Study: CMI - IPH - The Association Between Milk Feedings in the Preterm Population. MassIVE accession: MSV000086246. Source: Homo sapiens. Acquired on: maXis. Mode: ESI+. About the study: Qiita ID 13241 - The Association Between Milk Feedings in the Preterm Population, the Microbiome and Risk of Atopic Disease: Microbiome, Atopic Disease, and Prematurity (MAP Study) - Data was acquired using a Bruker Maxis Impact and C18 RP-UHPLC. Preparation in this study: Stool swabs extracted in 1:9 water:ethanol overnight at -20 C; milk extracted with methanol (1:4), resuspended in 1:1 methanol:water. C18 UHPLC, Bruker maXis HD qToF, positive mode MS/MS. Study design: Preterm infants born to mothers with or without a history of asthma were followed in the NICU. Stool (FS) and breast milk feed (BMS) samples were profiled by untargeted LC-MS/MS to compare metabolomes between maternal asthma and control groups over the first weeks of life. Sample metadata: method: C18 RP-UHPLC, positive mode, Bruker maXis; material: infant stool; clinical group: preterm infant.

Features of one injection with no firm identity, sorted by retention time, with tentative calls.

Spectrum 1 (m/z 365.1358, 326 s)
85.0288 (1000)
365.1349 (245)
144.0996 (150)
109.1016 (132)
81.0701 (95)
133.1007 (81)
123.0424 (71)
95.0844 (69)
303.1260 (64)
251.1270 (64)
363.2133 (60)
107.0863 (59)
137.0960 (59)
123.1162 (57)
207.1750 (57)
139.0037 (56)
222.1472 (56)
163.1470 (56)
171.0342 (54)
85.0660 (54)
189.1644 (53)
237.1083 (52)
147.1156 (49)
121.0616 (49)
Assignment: Tentatively Di(propylene glycol) dibenzoate, CC(COCC(C)OC(=O)c1ccccc1)OC(=O)c1ccccc1 (C20H22O5, [M+Na]+). Class: Benzene and substituted derivatives. This ion alone may not settle the call.
Peak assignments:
- 365.1349 = precursor
- 251.1270 = C14H19O4+
- 137.0960 = C9H13O+
- 133.1007 = C10H13+
- 123.1162 = C9H15+
- 121.0616 = C6H10NaO+
- 109.1016 = C8H13+
- 107.0863 = C8H11+
- 85.0288 = C4H5O2+
- 81.0701 = C6H9+

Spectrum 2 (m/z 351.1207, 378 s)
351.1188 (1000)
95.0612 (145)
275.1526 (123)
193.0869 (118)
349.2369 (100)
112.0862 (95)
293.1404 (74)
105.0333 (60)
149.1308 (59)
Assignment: The ion is C19H20NaO5+. This ion alone may not settle the call.

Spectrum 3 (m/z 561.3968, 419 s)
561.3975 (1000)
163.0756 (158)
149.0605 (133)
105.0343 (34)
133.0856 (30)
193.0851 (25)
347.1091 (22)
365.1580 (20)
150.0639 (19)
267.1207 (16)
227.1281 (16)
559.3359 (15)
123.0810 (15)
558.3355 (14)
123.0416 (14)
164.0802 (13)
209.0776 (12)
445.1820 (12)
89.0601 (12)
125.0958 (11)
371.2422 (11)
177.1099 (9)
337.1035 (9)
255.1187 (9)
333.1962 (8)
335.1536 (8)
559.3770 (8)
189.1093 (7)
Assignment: Fragments with one fitting formula: 133.0856 C6H13O3+, 125.0958 C8H13O+, 123.0810 C8H11O+, 89.0601 C4H9O2+. Possible markers: 133.0856 (polyethylene glycol unit). No confident formula. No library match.

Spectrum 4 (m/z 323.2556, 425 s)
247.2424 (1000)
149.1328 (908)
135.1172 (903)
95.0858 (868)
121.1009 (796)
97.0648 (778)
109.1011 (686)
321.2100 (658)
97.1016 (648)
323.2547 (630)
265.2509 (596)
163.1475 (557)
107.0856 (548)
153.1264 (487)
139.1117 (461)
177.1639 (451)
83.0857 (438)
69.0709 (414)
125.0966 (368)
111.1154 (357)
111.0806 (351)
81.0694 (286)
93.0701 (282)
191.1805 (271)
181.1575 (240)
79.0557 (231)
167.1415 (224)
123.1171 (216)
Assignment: Ion formula probably C18H36NaO3+.
Ranked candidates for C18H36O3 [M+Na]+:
- 18-hydroxyoctadecanoic acid, O=C(O)CCCCCCCCCCCCCCCCCO, p=0.24
- 10(S)-Hydroxyoctadecanoic acid, CCCCCCCCC(O)CCCCCCCCC(=O)O, p=0.11
- 9-hydroxy-octadecanoate, CCCCCCCCCC(O)CCCCCCCC(=O)O, p=0.04
- 11-Hydroxystearic acid, CCCCCCCC(O)CCCCCCCCCC(=O)O, p=0.04
- other, p=0.57
Peak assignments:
- 323.2547 = precursor
- 265.2509 = C16H34NaO+ (loss of C2H2O2)
- 247.2424 = C18H31+ (loss of H5NaO3)
- 177.1639 = C13H21+
- 167.1415 = C9H20NaO+
- 163.1475 = C12H19+
- 149.1328 = C11H17+
- 139.1117 = C9H15O+
- 135.1172 = C10H15+
- 125.0966 = C8H13O+
- 123.1171 = C9H15+
- 121.1009 = C9H13+
- 111.0806 = C7H11O+
- 109.1011 = C8H13+
- 107.0856 = C8H11+
- 97.1016 = C7H13+
- 97.0648 = C6H9O+
- 95.0858 = C7H11+
- 93.0701 = C7H9+
- 83.0857 = C6H11+
- 81.0694 = C6H9+
- 69.0709 = C5H9+

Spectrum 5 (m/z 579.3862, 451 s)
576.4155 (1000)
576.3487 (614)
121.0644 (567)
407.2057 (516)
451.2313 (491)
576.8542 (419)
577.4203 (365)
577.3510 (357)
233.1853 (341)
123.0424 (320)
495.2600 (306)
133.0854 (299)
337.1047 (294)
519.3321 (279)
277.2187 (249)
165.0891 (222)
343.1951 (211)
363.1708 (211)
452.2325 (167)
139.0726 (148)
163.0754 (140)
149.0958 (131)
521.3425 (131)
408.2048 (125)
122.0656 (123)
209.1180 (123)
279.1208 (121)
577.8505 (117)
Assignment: Fragments with one fitting formula: 149.0958 C10H13O+. No confident formula. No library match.

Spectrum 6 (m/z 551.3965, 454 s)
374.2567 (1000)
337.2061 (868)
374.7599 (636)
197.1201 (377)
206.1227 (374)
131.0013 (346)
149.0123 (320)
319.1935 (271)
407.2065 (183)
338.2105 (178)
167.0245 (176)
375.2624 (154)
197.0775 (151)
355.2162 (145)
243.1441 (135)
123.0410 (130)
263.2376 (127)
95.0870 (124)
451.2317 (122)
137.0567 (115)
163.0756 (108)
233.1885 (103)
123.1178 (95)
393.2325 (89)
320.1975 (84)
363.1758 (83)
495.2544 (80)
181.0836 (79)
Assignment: No confident formula. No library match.

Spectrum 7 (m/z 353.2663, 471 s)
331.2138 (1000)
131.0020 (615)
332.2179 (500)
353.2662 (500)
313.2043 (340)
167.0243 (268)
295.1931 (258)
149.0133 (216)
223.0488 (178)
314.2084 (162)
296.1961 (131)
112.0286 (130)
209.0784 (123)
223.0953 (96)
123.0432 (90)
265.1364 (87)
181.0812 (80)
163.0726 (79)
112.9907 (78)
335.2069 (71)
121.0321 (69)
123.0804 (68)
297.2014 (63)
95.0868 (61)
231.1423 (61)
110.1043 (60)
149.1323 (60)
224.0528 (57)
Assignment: Ion formula probably C19H38NaO4+. This ion alone may not settle the call. Some main peaks are unassigned, so the spectrum may be mixed.

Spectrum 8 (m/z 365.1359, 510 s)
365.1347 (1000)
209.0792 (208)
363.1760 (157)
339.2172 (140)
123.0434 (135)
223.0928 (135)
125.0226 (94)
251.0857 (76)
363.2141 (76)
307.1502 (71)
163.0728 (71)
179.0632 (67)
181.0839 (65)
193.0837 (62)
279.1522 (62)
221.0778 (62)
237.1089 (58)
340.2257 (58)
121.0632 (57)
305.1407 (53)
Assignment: Ion formula probably C20H22NaO5+.

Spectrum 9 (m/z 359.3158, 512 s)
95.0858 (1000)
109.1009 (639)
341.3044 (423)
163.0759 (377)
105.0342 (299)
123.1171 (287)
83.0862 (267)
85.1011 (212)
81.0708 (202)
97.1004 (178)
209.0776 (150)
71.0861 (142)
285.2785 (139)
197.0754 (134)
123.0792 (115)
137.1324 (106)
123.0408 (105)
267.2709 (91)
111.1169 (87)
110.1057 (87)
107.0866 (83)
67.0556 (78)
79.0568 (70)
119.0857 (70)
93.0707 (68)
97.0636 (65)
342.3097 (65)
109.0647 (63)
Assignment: Likely the lipid MG 18:0 (C21H42O4, [M+H]+).
Peak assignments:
- 341.3044 = C21H41O3+ (loss of H2O)
- 285.2785 = C18H37O2+ (loss of C3H6O2)
- 137.1324 = C10H17+
- 123.1171 = C9H15+
- 119.0857 = C9H11+
- 111.1169 = C8H15+
- 109.1009 = C8H13+
- 109.0647 = C7H9O+
- 107.0866 = C8H11+
- 97.1004 = C7H13+
- 95.0858 = C7H11+
- 93.0707 = C7H9+
- 85.1011 = C6H13+
- 83.0862 = C6H11+
- 81.0708 = C6H9+
- 71.0861 = C5H11+

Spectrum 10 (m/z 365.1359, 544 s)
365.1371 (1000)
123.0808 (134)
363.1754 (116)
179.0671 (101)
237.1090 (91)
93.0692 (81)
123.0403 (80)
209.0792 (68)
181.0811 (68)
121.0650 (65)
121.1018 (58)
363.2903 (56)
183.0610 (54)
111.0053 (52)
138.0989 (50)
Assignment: Ion formula probably C20H22NaO5+.
Peak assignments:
- 365.1371 = precursor
- 209.0792 = C9H14NaO4+
- 179.0671 = C8H12NaO3+
- 123.0808 = C8H11O+
- 121.1018 = C9H13+
- 121.0650 = C8H9O+
- 111.0053 = C3H4NaO3+
- 93.0692 = C7H9+

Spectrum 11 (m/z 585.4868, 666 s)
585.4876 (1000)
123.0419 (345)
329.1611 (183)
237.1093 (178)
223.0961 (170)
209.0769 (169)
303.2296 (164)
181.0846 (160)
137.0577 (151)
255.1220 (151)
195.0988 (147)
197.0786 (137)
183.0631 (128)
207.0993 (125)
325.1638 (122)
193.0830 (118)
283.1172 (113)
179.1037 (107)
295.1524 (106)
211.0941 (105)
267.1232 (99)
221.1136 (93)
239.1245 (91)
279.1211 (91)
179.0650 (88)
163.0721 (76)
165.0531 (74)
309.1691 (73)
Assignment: Ion formula probably C36H66NaO4+. This ion alone may not settle the call.
